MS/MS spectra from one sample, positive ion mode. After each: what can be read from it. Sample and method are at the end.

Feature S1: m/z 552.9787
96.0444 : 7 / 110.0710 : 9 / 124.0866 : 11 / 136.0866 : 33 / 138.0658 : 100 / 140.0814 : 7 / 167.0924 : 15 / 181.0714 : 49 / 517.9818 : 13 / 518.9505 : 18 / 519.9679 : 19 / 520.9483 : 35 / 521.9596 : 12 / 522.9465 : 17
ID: Small ions: 140.0814 C6H10N3O+, 138.0658 C6H8N3O+, 136.0866 C7H10N3+, 124.0866 C6H10N3+, 110.0710 C5H8N3+, 96.0444 C5H6NO+. Formula: undetermined. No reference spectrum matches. Eluted at 345 s.

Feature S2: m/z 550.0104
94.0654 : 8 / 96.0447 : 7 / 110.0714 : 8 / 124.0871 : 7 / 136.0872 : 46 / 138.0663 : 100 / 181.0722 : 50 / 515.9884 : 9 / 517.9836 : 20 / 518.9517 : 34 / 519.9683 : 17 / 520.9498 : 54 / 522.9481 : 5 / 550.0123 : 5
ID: Neutral losses: CH4O to 517.9836. Small ions: 96.0447 C5H6NO+, 94.0654 C6H8N+. Formula: undetermined. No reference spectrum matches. Eluted at 347 s.

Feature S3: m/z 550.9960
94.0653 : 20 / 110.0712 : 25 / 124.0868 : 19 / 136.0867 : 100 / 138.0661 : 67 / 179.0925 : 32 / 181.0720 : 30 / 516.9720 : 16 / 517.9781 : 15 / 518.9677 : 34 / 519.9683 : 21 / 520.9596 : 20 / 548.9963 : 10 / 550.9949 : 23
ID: Neutral losses: CH4O to 518.9677. Small ions: 138.0661 C6H8N3O+, 136.0867 C7H10N3+, 124.0868 C6H10N3+, 110.0712 C5H8N3+, 94.0653 C6H8N+. Commonly read as 110.0712 (histidine immonium), though other structures fit. Formula: undetermined. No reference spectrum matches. Eluted at 353 s.

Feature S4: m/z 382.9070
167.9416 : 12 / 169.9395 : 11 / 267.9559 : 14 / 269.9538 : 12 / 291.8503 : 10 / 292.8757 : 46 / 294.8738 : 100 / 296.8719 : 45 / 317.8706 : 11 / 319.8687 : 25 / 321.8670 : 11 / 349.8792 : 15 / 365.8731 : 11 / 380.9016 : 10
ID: Likely inorganic or metal-containing ion. Eluted at 361 s.

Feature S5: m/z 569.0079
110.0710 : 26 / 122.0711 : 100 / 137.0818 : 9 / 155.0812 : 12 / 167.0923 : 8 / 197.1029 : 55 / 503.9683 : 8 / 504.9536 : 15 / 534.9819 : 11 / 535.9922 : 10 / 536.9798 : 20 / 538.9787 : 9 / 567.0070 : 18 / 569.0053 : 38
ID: Neutral losses: CH4O to 536.9798. Small ions: 122.0711 C6H8N3+, 110.0710 C5H8N3+. Commonly read as 110.0710 (histidine immonium), though other structures fit. Formula: undetermined. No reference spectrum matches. Eluted at 346 s.

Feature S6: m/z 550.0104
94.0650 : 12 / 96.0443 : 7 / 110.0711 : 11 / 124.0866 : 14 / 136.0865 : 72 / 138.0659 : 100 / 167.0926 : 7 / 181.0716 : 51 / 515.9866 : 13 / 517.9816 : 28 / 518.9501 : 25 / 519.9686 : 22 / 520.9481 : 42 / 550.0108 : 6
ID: Best ion formula, uncertain: C18H24Br2N5O5+. The selected precursor is its M+2 isotope peak. Eluted at 346 s.

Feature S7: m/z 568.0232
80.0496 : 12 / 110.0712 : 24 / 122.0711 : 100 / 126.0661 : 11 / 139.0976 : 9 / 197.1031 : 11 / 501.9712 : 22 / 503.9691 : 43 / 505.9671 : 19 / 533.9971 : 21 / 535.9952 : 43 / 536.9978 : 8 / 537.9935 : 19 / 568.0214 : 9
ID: Neutral losses: CH4O to 535.9952. Small ions: 139.0976 C6H11N4+, 126.0661 C5H8N3O+, 122.0711 C6H8N3+, 110.0712 C5H8N3+, 80.0496 C5H6N+. Commonly read as 110.0712 (histidine immonium), though other structures fit. Formula: undetermined. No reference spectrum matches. Eluted at 352 s.

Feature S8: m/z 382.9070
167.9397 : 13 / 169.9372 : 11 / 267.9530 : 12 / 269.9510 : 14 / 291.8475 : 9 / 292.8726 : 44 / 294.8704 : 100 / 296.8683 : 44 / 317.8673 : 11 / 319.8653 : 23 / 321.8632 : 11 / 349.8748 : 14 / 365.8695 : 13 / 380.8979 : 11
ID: Likely inorganic or metal-containing ion. Eluted at 359 s.

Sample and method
Sample origin: Suberea (sponge)
Preparation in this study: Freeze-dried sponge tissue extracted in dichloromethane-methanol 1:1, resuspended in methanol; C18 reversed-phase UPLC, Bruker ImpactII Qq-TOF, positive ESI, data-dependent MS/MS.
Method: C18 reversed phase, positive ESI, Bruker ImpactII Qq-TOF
Setting: Solomon Islands
Extract: dichloromethane-methanol (1:1)
Material: frozen sponge tissue
Dataset: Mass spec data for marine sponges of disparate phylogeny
Tags: Marine sponge, Natural products
